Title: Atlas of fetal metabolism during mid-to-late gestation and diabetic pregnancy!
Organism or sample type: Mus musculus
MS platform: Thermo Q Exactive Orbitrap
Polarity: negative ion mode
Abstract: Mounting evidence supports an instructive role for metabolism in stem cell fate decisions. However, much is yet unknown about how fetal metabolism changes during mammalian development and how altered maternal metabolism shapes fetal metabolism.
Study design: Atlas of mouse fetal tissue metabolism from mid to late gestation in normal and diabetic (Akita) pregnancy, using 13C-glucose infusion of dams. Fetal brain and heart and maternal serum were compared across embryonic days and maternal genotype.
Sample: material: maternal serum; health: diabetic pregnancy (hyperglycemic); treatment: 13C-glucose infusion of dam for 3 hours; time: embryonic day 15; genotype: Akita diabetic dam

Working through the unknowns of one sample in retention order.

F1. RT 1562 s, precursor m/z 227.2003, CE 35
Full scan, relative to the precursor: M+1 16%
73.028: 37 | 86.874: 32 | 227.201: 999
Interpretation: Ion formula C14H27O2-; adduct and structure open. A better scan would help confirm this.

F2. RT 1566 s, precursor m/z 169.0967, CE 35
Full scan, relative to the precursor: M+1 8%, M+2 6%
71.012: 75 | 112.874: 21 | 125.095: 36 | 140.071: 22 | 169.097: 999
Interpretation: Ion formula C8H13N2O2-; adduct and structure open. A better scan would help confirm this.

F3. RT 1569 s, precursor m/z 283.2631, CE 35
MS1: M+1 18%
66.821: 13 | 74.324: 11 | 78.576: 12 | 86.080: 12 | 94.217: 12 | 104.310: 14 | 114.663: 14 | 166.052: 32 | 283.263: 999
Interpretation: Ion formula C18H35O2-; adduct and structure open. A better scan would help confirm this.

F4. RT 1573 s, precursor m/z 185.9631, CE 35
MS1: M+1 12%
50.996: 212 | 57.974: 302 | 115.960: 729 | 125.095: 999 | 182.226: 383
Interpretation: Likely inorganic or metal-containing ion. A better scan would help confirm this.

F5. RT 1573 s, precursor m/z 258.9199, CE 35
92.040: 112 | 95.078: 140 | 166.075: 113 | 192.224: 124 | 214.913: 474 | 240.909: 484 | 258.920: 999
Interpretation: Likely inorganic or metal-containing ion. A better scan would help confirm this.

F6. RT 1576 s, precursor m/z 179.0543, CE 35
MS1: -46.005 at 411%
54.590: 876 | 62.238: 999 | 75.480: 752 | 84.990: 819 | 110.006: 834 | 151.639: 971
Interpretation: Ion formula probably C6H11O6-. Another ion of the same compound would help confirm this. Much of the strong signal is not assigned to this ion.

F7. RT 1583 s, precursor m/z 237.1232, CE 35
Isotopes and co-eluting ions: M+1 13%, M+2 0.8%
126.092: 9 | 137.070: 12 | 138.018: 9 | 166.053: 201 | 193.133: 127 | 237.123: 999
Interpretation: Ion formula probably C12H17N2O3-. A better scan would help confirm this.

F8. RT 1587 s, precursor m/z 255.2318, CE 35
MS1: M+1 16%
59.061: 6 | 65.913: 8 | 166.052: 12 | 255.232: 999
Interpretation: Ion formula C16H31O2-; adduct and structure open.

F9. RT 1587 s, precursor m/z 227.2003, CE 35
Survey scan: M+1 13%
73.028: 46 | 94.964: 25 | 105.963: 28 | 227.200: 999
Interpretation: Ion formula probably C14H27O2-.

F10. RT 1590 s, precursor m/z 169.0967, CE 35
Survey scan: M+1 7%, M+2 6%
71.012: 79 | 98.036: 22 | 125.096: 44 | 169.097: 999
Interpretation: Ion formula C8H13N2O2-; adduct and structure open. A better scan would help confirm this.

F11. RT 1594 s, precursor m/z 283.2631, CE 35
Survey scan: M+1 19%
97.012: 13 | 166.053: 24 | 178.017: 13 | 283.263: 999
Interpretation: Ion formula C18H35O2-; adduct and structure open.

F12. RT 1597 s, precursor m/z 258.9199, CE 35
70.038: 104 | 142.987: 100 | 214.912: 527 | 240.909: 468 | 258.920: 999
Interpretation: Likely inorganic or metal-containing ion. A better scan would help confirm this.

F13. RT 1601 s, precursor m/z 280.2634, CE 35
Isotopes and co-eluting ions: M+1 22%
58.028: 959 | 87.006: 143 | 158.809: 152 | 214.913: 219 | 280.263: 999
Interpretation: Ion formula probably C18H34NO-. Much of the strong signal is not assigned to this ion.

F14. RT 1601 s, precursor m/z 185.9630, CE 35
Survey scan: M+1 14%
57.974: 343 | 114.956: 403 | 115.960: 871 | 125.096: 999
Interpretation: Likely inorganic or metal-containing ion.

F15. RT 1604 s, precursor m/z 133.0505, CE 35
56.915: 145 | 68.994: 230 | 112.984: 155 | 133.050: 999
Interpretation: Ion formula probably C5H9O4-. The spectrum may be mixed.

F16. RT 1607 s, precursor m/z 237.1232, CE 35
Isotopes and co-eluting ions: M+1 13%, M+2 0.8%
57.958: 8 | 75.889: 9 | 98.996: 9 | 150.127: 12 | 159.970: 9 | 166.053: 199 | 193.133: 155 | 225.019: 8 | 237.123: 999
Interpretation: Ion formula probably C12H17N2O3-.

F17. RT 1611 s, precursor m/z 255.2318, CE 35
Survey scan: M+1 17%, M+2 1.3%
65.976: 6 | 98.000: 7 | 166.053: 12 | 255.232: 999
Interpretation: Ion formula probably C16H31O2-.

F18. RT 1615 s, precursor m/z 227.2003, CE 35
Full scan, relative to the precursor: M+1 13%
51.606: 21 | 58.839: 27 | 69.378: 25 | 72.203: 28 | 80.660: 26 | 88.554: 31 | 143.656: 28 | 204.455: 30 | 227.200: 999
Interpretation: Ion formula probably C14H27O2-. A better scan would help confirm this.

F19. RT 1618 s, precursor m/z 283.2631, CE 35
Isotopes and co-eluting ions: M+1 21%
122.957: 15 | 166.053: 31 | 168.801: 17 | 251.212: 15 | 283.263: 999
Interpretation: Ion formula C18H35O2-; adduct and structure open.

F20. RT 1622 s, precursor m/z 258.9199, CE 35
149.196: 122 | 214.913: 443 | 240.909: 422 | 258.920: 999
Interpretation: Likely inorganic or metal-containing ion. A better scan would help confirm this.

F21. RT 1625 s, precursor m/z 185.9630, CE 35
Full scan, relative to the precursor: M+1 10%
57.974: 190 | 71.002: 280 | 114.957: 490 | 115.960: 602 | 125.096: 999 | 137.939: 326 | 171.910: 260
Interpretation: Likely inorganic or metal-containing ion.

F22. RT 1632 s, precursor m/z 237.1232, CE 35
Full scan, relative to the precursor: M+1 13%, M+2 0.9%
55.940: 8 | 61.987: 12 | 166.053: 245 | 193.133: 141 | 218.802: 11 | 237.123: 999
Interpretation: Ion formula probably C12H17N2O3-. A better scan would help confirm this.

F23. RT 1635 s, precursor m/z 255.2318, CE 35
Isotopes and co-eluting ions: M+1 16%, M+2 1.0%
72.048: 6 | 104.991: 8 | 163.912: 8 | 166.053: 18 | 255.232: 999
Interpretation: Ion formula C16H31O2-; adduct and structure open.

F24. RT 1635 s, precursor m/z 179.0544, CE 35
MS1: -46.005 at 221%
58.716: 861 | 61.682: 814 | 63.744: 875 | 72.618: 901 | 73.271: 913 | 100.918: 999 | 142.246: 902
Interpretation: Ion formula probably C6H11O6-. Another ion of the same compound would help confirm this. Much of the strong signal is not assigned to this ion.

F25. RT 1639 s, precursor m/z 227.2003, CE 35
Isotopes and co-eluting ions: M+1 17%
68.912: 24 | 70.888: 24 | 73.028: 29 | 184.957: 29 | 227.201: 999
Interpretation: Ion formula probably C14H27O2-.
